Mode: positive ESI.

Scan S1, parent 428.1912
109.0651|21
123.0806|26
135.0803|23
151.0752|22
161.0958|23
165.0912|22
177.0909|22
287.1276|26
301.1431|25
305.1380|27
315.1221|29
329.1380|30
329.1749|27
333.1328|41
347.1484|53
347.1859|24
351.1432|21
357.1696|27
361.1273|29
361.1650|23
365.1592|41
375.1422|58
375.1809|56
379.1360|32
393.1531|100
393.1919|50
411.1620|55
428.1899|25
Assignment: Ion C20H30NO9+, likely [M+NH4]+ of C20H26O9; structure open. Eluted at 5.6 min.
Fragment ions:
m/z 109.0651 C7H9O+
m/z 151.0752 C9H11O2+
m/z 165.0912 C10H13O2+
m/z 177.0909 C11H13O2+
m/z 287.1276 C17H19O4+ (C3H11NO5 lost)
m/z 301.1431 C18H21O4+ (C2H9NO5 lost)
m/z 305.1380 C17H21O5+ (C3H9NO4 lost)
m/z 315.1221 C18H19O5+ (C2H11NO4 lost)
m/z 329.1380 C19H21O5+ (CH9NO4 lost)
m/z 333.1328 C18H21O6+ (C2H9NO3 lost)
m/z 347.1484 C19H23O6+ (CH7NO3 lost)
m/z 351.1432 C18H23O7+ (C2H7NO2 lost)
m/z 361.1273 C19H21O7+ (CH9NO2 lost)
m/z 365.1592 C19H25O7+ (CH5NO2 lost)
m/z 428.1899 C20H30NO9+ (precursor)

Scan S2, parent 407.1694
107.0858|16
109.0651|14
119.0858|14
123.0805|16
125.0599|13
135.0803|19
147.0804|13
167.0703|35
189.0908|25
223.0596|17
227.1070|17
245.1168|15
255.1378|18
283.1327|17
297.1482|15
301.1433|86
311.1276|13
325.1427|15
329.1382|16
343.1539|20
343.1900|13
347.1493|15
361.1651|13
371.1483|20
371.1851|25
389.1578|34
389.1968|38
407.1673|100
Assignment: Precursor loses 2 H2O to 371.1483, CH2O2 + H2O to 343.1539, C6H10O5 to 245.1168, C6H12O6 to 227.1070. By mass alone: 167.0703 C9H11O3+, 125.0599 C7H9O2+, 119.0858 C9H11+, 109.0651 C7H9O+, 107.0858 C8H11+. Formula: undetermined. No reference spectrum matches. Eluted at 5.6 min.

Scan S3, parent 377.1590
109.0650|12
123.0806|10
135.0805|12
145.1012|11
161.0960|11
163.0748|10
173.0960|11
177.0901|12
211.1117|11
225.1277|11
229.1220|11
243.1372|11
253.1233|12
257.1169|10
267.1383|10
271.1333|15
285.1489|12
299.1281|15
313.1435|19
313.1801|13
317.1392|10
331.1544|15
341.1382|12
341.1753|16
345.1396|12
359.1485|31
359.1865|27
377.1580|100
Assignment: Ion C20H25O7+, likely [M+H]+ of C20H24O7; structure open. Eluted at 5.8 min.
Fragment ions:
m/z 109.0650 C7H9O+
m/z 163.0748 C10H11O2+
m/z 177.0901 C11H13O2+
m/z 211.1117 C15H15O+ (C5H10O6 lost)
m/z 225.1277 C16H17O+ (C4H8O6 lost)
m/z 229.1220 C15H17O2+ (C5H8O5 lost)
m/z 243.1372 C16H19O2+ (C4H6O5 lost)
m/z 253.1233 C17H17O2+ (C3H8O5 lost)
m/z 257.1169 C16H17O3+ (C4H8O4 lost)
m/z 267.1383 C18H19O2+ (C2H6O5 lost)
m/z 271.1333 C17H19O3+ (C3H6O4 lost)
m/z 285.1489 C18H21O3+ (C2H4O4 lost)
m/z 299.1281 C18H19O4+ (C2H6O3 lost)
m/z 313.1435 C19H21O4+ (CH2O2 + H2O lost)
m/z 317.1392 C18H21O5+ (C2H4O2 lost)
m/z 331.1544 C19H23O5+ (CH2O2 lost)
m/z 341.1382 C20H21O5+ (2 H2O lost)
m/z 359.1485 C20H23O6+ (H2O lost)
m/z 377.1580 C20H25O7+ (precursor)

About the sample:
Source given for the study: environmental samples
Instrument: Q Exactive
Preparation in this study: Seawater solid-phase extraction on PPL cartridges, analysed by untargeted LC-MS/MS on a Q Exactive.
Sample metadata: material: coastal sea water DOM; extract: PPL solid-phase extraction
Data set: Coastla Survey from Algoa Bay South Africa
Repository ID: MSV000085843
